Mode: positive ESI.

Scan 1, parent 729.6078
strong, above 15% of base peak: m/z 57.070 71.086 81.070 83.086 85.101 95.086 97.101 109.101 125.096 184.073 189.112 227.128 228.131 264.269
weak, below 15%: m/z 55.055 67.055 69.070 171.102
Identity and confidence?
Fragments with one fitting formula: 171.102 C9H15O3+, 125.096 C8H13O+, 109.101 C8H13+, 97.101 C7H13+, 95.086 C7H11+, 85.101 C6H13+, 83.086 C6H11+, 81.070 C6H9+, 71.086 C5H11+, 69.070 C5H9+, 67.055 C5H7+, 57.070 C4H9+. No formula scored well. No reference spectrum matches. Elutes at 7.2 min.

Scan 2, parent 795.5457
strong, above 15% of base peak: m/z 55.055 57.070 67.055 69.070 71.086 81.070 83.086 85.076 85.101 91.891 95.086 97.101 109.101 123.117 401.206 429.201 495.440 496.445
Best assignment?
Fragments with one fitting formula: 123.117 C9H15+, 109.101 C8H13+, 97.101 C7H13+, 95.086 C7H11+, 85.101 C6H13+, 85.076 C4H9N2+, 83.086 C6H11+, 81.070 C6H9+, 71.086 C5H11+, 69.070 C5H9+, 67.055 C5H7+, 55.055 C4H7+. No formula scored well. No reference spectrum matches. Elutes at 7.1 min.

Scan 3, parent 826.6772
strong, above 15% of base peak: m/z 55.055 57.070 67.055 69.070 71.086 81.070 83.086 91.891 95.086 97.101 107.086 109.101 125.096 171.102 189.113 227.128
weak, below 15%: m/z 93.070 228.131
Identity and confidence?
Fragments with one fitting formula: 171.102 C9H15O3+, 125.096 C8H13O+, 109.101 C8H13+, 107.086 C8H11+, 97.101 C7H13+, 95.086 C7H11+, 93.070 C7H9+, 83.086 C6H11+, 81.070 C6H9+, 71.086 C5H11+, 69.070 C5H9+, 67.055 C5H7+, 57.070 C4H9+. No formula scored well. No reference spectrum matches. Elutes at 7.5 min.

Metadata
Source: Homo sapiens
Acquired on: Q Exactive
Study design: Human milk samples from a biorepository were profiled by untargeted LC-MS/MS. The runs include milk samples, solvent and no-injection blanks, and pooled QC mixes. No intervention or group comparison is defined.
Material: human milk
Tags: Human milk, Breastmilk
